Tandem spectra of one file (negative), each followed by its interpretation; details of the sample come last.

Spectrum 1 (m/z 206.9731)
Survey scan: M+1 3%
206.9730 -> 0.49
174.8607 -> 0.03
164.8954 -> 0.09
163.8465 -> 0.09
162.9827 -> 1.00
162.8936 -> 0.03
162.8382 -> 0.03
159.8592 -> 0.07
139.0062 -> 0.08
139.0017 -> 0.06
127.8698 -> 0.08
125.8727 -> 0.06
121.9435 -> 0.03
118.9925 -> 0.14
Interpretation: Reads as inorganic or metal-containing ion. Retention 20.4 min. CE 25.

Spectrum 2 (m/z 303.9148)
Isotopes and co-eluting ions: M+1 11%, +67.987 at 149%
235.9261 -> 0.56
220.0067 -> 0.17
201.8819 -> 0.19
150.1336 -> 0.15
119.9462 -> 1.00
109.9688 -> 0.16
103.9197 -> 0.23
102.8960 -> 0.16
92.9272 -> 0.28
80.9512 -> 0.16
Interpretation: Reads as inorganic or metal-containing ion. Retention 20.3 min. CE 25.

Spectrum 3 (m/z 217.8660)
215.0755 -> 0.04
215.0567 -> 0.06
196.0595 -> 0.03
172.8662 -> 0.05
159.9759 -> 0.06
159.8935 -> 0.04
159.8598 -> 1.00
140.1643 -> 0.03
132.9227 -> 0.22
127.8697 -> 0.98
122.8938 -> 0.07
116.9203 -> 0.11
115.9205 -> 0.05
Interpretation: Reads as inorganic or metal-containing ion. Retention 20.3 min. CE 25.

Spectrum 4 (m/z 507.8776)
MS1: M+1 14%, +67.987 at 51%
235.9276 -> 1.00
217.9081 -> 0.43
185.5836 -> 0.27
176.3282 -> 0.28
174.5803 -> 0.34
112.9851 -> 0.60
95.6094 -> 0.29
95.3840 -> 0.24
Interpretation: Reads as inorganic or metal-containing ion. This scan alone may not settle the call. Retention 20.2 min. CE 25.

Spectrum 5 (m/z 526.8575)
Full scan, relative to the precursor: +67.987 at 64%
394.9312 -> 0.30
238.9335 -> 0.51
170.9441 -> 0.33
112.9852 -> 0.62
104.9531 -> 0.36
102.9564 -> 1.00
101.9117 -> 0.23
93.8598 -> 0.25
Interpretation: Reads as inorganic or metal-containing ion. Retention 20.1 min. CE 25.

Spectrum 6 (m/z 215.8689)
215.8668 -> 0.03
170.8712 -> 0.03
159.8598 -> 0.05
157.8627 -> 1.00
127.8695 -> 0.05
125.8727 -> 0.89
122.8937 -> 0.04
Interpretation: Reads as inorganic or metal-containing ion. Retention 20.2 min. CE 25.

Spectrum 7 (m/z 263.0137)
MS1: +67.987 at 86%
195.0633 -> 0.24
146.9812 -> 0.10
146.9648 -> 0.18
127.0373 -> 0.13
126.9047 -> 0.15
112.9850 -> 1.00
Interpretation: Reads as inorganic or metal-containing ion. Retention 20.4 min. CE 25.

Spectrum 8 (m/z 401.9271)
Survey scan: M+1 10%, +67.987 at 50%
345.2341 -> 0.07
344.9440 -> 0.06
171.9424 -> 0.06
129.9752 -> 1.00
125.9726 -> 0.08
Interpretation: Reads as inorganic or metal-containing ion. Retention 20.3 min. CE 25.

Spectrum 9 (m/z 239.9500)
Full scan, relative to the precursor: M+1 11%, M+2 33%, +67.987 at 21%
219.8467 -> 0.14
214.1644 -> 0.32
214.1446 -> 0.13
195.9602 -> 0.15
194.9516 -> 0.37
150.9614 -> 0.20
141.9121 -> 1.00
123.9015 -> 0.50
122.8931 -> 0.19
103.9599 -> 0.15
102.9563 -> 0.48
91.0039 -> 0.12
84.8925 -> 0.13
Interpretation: Reads as inorganic or metal-containing ion. Retention 20.2 min. CE 25.

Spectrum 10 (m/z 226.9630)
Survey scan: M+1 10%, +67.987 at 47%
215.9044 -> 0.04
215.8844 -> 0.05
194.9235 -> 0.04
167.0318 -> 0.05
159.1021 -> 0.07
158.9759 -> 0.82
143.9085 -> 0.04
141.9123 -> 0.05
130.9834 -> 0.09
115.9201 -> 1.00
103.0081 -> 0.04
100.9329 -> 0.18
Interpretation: Reads as inorganic or metal-containing ion. Retention 20.5 min. CE 25.

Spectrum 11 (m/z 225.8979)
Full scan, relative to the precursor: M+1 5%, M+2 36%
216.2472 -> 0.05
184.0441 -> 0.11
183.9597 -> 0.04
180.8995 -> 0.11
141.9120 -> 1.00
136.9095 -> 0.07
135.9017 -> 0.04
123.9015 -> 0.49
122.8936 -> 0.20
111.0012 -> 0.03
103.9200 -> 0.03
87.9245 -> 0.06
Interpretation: Reads as inorganic or metal-containing ion. Retention 20.2 min. CE 25.

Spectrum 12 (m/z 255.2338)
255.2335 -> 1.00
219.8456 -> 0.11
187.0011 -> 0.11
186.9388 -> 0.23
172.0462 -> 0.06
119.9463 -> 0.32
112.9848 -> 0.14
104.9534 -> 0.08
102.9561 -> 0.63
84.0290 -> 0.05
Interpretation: Composition C16H31O2-; not identified further. Some main peaks are unassigned, so the spectrum may be mixed. The spectrum may be mixed. Retention 20.4 min. CE 25.

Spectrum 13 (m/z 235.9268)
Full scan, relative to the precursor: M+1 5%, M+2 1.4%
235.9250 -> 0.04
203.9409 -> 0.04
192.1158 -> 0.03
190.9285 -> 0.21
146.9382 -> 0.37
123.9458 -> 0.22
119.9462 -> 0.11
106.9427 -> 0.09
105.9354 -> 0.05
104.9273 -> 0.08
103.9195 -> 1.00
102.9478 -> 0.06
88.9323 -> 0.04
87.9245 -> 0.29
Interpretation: Reads as inorganic or metal-containing ion. Retention 20.2 min. CE 25.

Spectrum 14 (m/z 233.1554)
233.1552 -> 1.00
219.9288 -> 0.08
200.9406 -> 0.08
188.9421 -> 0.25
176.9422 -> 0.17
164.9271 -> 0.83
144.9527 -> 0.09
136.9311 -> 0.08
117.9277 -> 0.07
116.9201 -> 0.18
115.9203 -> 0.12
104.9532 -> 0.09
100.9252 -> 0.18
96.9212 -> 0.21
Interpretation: Reads as inorganic or metal-containing ion. The spectrum may be mixed. Retention 20.5 min. CE 25.

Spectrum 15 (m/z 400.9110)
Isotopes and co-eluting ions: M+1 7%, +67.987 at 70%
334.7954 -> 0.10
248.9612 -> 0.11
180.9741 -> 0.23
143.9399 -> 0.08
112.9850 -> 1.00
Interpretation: Probably not a sample metabolite as such: salt cluster ion, C6O6F9NaK-. Retention 20.2 min. CE 25.

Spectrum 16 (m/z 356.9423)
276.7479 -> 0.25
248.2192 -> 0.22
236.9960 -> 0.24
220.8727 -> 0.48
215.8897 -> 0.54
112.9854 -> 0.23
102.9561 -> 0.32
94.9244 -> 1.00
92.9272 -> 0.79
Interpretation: Reads as inorganic or metal-containing ion. The spectrum may be mixed. Retention 20.4 min. CE 25.

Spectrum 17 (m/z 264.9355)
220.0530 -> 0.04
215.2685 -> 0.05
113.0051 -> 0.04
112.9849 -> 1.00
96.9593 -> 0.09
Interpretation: Reads as inorganic or metal-containing ion. This scan alone may not settle the call. The spectrum may be mixed. Retention 20.2 min. CE 25.

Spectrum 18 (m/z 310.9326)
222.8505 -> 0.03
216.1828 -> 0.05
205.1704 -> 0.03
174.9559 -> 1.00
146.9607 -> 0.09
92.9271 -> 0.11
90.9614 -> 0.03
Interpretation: Reads as inorganic or metal-containing ion. The spectrum may be mixed. Retention 20.2 min. CE 25.

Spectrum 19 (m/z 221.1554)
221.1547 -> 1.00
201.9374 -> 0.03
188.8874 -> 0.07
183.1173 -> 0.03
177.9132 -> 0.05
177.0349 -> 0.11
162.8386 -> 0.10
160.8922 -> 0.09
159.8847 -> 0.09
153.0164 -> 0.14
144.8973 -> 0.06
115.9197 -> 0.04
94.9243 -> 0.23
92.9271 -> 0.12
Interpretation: Best ion formula, uncertain: C14H21O2-. The spectrum may be mixed. Retention 20.4 min. CE 25.

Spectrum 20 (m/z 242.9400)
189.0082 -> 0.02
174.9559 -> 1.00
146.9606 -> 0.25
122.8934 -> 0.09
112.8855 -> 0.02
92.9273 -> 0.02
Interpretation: Reads as inorganic or metal-containing ion. Retention 20.4 min. CE 25.

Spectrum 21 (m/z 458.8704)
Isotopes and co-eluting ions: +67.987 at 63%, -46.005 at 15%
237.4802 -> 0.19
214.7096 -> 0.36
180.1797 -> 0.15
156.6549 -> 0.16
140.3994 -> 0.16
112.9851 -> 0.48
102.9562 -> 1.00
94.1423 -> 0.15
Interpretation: Reads as inorganic or metal-containing ion. This scan alone may not settle the call. Retention 20.3 min. CE 25.

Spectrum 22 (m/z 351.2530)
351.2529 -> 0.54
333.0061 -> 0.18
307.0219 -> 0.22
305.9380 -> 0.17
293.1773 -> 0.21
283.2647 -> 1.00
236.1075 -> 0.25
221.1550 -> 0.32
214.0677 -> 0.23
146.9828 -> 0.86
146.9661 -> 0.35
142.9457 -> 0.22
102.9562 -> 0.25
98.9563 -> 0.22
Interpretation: Best ion formula, uncertain: C19H36NaO4-. Another ion of the same compound would help confirm this. Some main peaks are unassigned, so the spectrum may be mixed. The spectrum may be mixed. Retention 20.3 min. CE 25.

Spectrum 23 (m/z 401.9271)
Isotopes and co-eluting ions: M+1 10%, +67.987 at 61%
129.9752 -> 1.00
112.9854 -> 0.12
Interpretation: Probably not a sample metabolite as such: salt cluster ion, C5H5NO13Na5-. Retention 20.2 min. CE 25.

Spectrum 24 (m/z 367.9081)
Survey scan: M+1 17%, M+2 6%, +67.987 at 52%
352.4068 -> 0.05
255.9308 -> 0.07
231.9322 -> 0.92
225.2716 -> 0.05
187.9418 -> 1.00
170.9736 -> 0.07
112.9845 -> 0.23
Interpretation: Reads as inorganic or metal-containing ion. Retention 20.2 min. CE 25.

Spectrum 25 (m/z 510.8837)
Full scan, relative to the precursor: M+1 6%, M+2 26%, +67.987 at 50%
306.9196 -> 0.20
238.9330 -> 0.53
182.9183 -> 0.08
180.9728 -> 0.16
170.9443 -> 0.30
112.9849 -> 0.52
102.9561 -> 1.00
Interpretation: Reads as inorganic or metal-containing ion. Retention 20.2 min. CE 25.

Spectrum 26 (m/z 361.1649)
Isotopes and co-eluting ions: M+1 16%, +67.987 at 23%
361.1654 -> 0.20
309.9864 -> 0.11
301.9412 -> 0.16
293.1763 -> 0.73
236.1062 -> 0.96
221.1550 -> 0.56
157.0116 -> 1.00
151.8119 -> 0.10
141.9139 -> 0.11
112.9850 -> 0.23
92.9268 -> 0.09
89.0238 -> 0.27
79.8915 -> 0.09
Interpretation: C18H26NaO6-; most likely C17H26O4 as [M-H+HCOONa]-. No structure assigned. Another ion of the same compound would help confirm this. Retention 20.2 min. CE 25.
Assigned peaks: m/z 89.0238 C3H5O3- | m/z 157.0116 C4H6NaO5- | m/z 221.1550 C14H21O2- | m/z 236.1062 C13H16O4-• | m/z 293.1763 C17H25O4- loss of CHNaO2 | m/z 361.1654 C18H26NaO6- precursor

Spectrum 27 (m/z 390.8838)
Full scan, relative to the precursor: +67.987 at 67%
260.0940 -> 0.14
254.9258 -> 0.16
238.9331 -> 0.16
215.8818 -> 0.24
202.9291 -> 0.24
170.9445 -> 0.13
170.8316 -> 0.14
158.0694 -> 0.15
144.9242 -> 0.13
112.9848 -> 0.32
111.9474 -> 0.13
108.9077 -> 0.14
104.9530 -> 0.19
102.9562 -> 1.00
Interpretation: Reads as inorganic or metal-containing ion. Retention 20.2 min. CE 25.

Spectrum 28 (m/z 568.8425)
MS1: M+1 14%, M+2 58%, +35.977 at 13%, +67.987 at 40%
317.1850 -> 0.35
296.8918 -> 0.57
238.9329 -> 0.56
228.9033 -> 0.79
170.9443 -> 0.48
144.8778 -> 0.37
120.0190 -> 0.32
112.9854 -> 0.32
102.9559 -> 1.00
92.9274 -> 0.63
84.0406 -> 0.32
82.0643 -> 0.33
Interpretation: Reads as inorganic or metal-containing ion. Retention 20.5 min. CE 25.

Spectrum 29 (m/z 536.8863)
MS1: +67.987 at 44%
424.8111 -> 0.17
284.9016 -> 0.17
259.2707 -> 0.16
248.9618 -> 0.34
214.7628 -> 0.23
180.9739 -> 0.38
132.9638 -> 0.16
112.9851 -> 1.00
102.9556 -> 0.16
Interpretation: Reads as inorganic or metal-containing ion. Retention 20.2 min. CE 25.

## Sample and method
Organism or sample type: Homo sapiens
Instrument: ABI Sciex 6600 TripleTOF
Run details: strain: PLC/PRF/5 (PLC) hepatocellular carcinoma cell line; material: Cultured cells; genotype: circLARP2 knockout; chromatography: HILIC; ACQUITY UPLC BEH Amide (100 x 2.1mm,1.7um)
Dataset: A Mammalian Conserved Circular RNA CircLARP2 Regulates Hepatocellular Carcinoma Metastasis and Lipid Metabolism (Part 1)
